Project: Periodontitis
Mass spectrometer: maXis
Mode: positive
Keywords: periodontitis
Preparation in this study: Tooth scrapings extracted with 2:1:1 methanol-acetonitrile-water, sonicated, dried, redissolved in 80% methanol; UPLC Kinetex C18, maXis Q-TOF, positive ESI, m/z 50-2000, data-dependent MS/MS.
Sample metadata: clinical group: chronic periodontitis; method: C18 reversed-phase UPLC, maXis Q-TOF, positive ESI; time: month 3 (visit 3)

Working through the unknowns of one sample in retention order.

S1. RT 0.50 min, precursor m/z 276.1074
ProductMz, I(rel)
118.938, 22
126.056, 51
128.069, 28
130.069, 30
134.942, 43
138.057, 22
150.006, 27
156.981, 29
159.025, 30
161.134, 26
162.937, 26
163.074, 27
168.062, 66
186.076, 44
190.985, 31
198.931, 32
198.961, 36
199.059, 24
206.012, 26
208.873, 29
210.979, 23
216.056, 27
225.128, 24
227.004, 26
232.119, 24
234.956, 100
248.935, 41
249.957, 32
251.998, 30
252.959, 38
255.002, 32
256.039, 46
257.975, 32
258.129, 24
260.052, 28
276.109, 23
Losses from the precursor: CO2 to 232.119. No formula scored well. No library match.

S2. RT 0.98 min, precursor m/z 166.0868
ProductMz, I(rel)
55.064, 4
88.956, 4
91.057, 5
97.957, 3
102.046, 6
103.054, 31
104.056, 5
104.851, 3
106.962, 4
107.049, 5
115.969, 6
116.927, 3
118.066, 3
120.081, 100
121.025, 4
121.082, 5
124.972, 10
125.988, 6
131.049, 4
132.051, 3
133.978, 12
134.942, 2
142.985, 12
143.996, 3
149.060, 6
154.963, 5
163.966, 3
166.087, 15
[M+H]+ of C9H11NO2, probably Phenylalanine, NC(Cc1ccccc1)C(=O)O. Likely class: Carboxylic acids and derivatives.
Peak formulas, by exact mass: 103.054 = C8H7+ | 107.049 = C7H7O+ | 120.081 = C8H10N+ phenylalanine immonium | 131.049 = C9H7O+ | 149.060 = C9H9O2+ | 166.087 = C9H12NO2+ precursor
Ranked candidates for C9H11NO2 [M+H]+: Phenylalanine, NC(Cc1ccccc1)C(=O)O (0.84) | other (0.16)

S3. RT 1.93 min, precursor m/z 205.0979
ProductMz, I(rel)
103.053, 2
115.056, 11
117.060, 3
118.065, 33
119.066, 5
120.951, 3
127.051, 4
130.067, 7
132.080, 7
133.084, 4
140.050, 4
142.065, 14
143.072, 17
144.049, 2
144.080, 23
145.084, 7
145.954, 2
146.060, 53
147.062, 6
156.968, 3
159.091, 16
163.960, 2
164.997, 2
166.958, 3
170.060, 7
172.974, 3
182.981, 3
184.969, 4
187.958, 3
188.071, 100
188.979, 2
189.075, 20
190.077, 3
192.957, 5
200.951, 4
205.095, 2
Ion formula C11H13N2O2+; adduct and structure open. This scan alone may not settle the call.
Peak formulas, by exact mass: 115.056 = C9H7+ | 118.065 = C8H8N+ | 130.067 = C9H8N+ | 132.080 = C9H10N+ | 142.065 = C10H8N+ | 144.080 = C10H10N+ | 146.060 = C9H8NO+ | 159.091 = C10H11N2+ | 170.060 = C11H8NO+ | 188.071 = C11H10NO2+
Ranked candidates for C11H12N2O2 [M+H]+: Tryptophan, NC(Cc1c[nH]c2ccccc12)C(=O)O (0.31) | 2-(1H-indol-3-ylmethylamino)acetic acid, O=C(O)CNCc1c[nH]c2ccccc12 (0.03) | other (0.66)

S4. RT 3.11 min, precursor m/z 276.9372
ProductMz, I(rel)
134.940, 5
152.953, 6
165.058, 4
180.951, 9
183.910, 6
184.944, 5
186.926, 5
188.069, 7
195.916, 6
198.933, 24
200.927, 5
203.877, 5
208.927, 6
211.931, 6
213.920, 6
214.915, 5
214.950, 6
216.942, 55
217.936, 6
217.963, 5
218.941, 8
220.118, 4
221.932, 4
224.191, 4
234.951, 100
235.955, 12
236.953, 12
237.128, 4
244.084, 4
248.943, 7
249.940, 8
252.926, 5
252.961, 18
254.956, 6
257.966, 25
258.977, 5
Likely inorganic or metal-containing ion. This scan alone may not settle the call.

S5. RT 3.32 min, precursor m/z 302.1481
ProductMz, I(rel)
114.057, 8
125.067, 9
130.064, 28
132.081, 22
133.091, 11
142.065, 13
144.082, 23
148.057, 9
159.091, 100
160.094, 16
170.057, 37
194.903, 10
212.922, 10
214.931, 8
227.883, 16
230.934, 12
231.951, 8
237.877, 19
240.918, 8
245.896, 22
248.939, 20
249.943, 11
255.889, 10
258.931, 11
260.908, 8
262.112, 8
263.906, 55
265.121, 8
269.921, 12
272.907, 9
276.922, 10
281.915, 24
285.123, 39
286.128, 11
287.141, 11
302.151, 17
[M+H]+ of C16H19N3O3; probably trp-pro, NC(Cc1c[nH]c2ccccc12)C(=O)N1CCCC1C(=O)O or a near isomer.
Peak formulas, by exact mass: 114.057 = C5H8NO2+ | 132.081 = C9H10N+ | 142.065 = C10H8N+ | 144.082 = C10H10N+ | 159.091 = C10H11N2+ | 170.057 = C6H8N3O3+ | 285.123 = C16H17N2O3+ | 302.151 = C16H20N3O3+ precursor
Ranked candidates for C16H19N3O3 [M+H]+: trp-pro, NC(Cc1c[nH]c2ccccc12)C(=O)N1CCCC1C(=O)O (0.43) | other (0.57)

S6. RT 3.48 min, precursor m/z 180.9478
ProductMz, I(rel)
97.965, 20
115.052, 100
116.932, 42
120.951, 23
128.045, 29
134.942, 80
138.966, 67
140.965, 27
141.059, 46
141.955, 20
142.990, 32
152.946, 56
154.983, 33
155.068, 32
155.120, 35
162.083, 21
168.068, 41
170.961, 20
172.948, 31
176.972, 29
Losses from the precursor: CH2O2 to 134.942, CH2O2 + H2O to 116.932. No formula scored well. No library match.

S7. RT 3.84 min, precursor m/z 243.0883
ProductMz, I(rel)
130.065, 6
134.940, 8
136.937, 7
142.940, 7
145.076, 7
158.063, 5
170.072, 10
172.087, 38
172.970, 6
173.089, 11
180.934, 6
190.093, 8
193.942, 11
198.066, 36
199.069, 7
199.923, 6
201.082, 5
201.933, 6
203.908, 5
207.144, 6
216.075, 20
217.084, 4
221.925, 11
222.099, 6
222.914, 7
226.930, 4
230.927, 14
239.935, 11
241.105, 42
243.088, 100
Ion formula C12H11N4O2+; adduct and structure open.

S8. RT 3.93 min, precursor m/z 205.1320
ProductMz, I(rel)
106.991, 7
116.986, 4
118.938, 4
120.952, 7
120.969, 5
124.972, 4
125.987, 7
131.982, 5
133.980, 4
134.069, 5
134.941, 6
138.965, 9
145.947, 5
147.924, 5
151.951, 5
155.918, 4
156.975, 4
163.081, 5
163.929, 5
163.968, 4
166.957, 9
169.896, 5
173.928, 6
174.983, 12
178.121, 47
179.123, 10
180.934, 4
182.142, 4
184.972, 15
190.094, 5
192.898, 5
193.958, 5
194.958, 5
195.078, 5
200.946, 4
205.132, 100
Ion formula probably C10H18N2NaO+. The call may need more than this one scan.

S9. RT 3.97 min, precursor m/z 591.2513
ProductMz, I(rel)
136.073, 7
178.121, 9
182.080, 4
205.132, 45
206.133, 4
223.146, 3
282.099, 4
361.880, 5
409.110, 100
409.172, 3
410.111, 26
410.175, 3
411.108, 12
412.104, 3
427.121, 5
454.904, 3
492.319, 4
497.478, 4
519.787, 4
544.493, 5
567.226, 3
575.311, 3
Tentative formulas, best first: C33H36FN2O7+, score 0.85; C28H39N4O8S+, score 0.14. The first would be C33H35FN2O7 as [M+H]+. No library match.

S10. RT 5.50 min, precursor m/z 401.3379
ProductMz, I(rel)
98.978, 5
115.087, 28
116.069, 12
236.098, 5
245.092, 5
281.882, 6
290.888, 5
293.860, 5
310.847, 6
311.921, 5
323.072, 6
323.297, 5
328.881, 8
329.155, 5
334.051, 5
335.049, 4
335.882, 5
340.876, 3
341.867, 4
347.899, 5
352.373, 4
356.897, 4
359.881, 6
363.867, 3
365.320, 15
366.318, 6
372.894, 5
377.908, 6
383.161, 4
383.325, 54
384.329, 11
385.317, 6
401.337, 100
C22H45N2O4+; most likely C22H44N2O4 as [M+H]+. No structure assigned.
Peak formulas, by exact mass: 115.087 = C5H11N2O+ | 116.069 = C5H10NO2+ | 323.297 = C21H39O2+ | 365.320 = C22H41N2O2+ | 383.325 = C22H43N2O3+ | 401.337 = C22H45N2O4+ precursor
Ranked candidates for C22H44N2O4 [M+H]+: CCCCCCCCCCCCCCC(O)CC(=O)NCCCC(N)C(=O)O (in silico) (0.11) | CCCCCCCCCCCCCC(O)CC(=O)NCCCCC(N)C(=O)O (in silico) (0.08) | other (0.81)

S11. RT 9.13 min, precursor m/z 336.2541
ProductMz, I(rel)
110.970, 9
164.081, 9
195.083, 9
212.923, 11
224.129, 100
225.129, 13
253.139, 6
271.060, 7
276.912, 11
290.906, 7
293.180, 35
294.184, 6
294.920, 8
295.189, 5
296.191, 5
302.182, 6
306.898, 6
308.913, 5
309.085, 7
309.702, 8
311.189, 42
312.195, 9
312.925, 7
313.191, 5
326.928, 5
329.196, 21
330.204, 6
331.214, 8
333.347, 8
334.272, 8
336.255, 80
Ion formula probably C20H34NO3+.

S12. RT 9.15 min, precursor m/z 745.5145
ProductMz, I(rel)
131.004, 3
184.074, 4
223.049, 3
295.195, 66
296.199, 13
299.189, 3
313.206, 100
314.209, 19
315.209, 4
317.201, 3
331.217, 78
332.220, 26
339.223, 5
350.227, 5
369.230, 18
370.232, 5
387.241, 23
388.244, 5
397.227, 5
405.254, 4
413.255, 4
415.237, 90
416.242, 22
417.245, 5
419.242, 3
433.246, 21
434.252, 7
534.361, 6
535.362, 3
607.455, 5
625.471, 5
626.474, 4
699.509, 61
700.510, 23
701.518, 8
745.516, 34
Losses from the precursor: CH2O2 to 699.509. Tentative formulas, best first: C46H69N2O6+, score 0.14. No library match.

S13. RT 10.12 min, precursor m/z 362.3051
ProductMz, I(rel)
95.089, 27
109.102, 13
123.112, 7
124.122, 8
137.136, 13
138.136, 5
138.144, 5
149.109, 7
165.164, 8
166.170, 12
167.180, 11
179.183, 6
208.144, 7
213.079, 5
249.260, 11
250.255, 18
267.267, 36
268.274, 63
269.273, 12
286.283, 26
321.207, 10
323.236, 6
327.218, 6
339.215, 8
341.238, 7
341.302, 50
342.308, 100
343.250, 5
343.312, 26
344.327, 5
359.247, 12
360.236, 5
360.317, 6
Ion formula probably C23H40NO2+. Much of the strong signal is not assigned to this ion.

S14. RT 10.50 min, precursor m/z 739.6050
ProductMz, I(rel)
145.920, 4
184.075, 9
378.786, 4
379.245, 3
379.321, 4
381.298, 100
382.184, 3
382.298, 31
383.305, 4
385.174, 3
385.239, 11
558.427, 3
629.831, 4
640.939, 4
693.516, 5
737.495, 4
Ion formula C42H84NaO8+; adduct and structure open. This scan alone may not settle the call.

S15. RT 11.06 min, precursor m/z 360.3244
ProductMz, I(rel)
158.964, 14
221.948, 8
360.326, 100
Ion formula C22H43NNaO+; adduct and structure open. This ion alone may not settle the call.

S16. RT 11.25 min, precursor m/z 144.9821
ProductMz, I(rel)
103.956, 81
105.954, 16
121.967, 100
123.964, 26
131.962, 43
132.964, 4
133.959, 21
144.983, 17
Likely inorganic or metal-containing ion.
